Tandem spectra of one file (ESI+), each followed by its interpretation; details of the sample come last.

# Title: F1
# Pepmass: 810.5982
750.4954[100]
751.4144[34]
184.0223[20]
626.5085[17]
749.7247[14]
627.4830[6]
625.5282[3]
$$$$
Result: The ion is C46H85NO8P+. This scan alone may not settle the call. Some main peaks are unassigned, so the spectrum may be mixed. tR 1261 s.

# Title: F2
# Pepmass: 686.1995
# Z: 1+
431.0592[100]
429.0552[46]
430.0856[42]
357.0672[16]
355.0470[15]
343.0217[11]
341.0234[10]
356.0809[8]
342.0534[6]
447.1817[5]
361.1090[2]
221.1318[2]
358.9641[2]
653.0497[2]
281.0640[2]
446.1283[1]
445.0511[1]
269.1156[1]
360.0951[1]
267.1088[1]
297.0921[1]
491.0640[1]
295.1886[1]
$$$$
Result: Likely siloxane background ion. This scan alone may not settle the call. (p = 0.93). tR 1290 s.

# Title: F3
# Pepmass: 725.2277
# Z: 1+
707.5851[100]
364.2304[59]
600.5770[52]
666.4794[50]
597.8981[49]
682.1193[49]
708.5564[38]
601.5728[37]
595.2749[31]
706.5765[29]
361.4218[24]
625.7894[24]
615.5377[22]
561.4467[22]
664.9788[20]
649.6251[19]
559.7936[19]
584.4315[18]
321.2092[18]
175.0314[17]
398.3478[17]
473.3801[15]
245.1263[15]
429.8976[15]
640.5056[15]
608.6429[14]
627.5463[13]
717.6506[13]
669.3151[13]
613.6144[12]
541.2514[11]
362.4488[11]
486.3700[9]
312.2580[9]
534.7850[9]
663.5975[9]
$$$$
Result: Ion formula probably C33H41O18+. This scan alone may not settle the call. Some main peaks are unassigned, so the spectrum may be mixed. tR 1294 s.

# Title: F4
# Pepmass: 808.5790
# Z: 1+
146.9817[100] <C2H5NaO4P+>
625.5162[92]
603.5345[51] <C39H71O4+>
749.5087[24] <C41H75NaO8P+>
184.0732[10]
808.5821[8] <C44H84NNaO8P+ precursor>
465.2367[7] <C23H39NaO6P+>
469.2690[2]
263.2374[2]
95.0852[2]
502.3285[2]
267.2687[1]
506.3609[1]
443.2544[1]
109.1008[1]
123.1166[1]
$$$$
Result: Likely formula C44H84NO8P ([M+Na]+, ion C44H84NNaO8P+). Class: Glycerophospholipids. (p = 0.70). tR 1256 s.

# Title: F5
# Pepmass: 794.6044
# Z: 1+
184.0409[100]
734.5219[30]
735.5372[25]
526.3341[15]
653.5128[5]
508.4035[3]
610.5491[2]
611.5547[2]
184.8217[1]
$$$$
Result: Ion formula probably C46H85NO7P+. This scan alone may not settle the call. tR 1292 s.

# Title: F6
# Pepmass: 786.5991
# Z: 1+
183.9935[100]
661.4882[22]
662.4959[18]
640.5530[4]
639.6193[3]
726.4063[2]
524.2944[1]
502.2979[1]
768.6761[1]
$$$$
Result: Ion formula probably C44H85NO8P+. Class: Glycerophospholipids. This scan alone may not settle the call. (p = 0.79). tR 1303 s.

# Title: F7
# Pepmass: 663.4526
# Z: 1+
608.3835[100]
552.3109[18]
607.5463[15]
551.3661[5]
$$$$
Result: The ion is C42H64O4P+. This scan alone may not settle the call. Some main peaks are unassigned, so the spectrum may be mixed. tR 1269 s.

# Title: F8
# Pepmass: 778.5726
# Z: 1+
392.3051[100]
418.2955[67] <C25H40NO4+>
387.3040[42] <C29H39+>
760.5498[21]
361.2868[15] <C20H42O3P+>
637.5565[10] <C43H73O3+>
294.3241[3]
390.3022[2]
734.5233[2]
510.2825[2]
743.5468[1]
636.9214[1]
393.1617[1]
$$$$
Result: Likely formula C45H80NO7P ([M+H]+, ion C45H81NO7P+). Class: Glycerophospholipids. This scan alone may not settle the call. (p = 0.83). tR 1310 s.

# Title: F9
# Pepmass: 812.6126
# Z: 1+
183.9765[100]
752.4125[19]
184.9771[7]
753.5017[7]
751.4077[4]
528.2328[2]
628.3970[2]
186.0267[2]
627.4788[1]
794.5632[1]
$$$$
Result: Ion formula probably C46H87NO8P+. (p = 0.53). tR 1263 s.

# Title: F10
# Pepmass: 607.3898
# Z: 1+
495.2655[100] <C30H40O4P+>
551.3281[28] <C34H48O4P+>
439.2030[22] <C26H32O4P+>
383.1403[2]
607.3920[2] <C38H56O4P+ precursor>
$$$$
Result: Likely formula C38H55O4P ([M+H]+, ion C38H56O4P+). Class: Organic phosphoric acids and derivatives. (p = 0.88). tR 1265 s.
Possible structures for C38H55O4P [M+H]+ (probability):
CC(C)(C)c1ccc(OP(=O)(Oc2ccc(C(C)(C)C)cc2C(C)(C)C)Oc2ccc(C(C)(C)C)cc2C(C)(C)C)cc1 (in silico) 0.16
(2-tert-butylphenyl) bis(2,4-ditert-butylphenyl) phosphate, CC(C)(C)c1ccc(OP(=O)(Oc2ccccc2C(C)(C)C)Oc2ccc(C(C)(C)C)cc2C(C)(C)C)c(C(C)(C)C)c1 0.04
not listed 0.80

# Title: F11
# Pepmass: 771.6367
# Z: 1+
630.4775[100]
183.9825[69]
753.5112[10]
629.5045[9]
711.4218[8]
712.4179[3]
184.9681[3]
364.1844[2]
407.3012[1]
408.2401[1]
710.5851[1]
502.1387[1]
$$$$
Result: Ion formula probably C44H88N2O6P+. This scan alone may not settle the call. tR 1296 s.

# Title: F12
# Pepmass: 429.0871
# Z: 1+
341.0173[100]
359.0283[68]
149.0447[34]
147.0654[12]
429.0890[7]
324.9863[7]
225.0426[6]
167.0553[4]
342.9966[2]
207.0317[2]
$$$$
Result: Likely siloxane background ion. (p = 0.95). tR 1296 s.

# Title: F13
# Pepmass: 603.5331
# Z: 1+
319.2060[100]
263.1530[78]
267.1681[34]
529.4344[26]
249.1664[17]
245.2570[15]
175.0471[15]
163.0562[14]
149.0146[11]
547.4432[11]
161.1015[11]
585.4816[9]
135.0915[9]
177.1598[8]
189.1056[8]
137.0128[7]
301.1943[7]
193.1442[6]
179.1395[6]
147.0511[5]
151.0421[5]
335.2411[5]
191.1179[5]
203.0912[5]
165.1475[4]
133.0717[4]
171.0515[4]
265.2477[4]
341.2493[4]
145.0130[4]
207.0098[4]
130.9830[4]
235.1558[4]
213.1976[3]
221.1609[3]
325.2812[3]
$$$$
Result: The ion is C39H71O4+. This scan alone may not settle the call. tR 1274 s.

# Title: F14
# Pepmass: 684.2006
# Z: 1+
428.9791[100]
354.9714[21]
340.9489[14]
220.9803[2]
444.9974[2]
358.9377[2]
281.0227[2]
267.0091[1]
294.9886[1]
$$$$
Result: Likely siloxane background ion. This scan alone may not settle the call. (p = 0.93). tR 1298 s.

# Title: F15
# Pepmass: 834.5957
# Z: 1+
651.5315[100]
146.9817[72] <C2H5NaO4P+>
629.5503[36] <C41H73O4+>
775.5247[27] <C43H77NaO8P+>
834.5983[9] <C46H86NNaO8P+ precursor>
184.0731[9]
491.2532[6] <C25H41NaO6P+>
469.2696[2]
528.3441[1]
506.3587[1]
341.3044[1]
$$$$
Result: Ion formula probably C46H86NNaO8P+. Class: Glycerophospholipids. (p = 0.59). tR 1286 s.

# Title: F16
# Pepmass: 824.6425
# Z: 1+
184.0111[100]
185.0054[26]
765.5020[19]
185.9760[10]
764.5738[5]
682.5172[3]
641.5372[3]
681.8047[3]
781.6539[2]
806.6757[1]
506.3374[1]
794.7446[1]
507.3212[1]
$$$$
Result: Ion formula probably C48H89NO7P+. The selected precursor is its M+2 isotope peak. tR 1306 s.

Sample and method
Organism or sample type: Homo sapiens
Mass spectrometer: LTQ Velos ETD
Material: blood plasma
Method: LC-MS/MS lipidomics positive mode
Clinical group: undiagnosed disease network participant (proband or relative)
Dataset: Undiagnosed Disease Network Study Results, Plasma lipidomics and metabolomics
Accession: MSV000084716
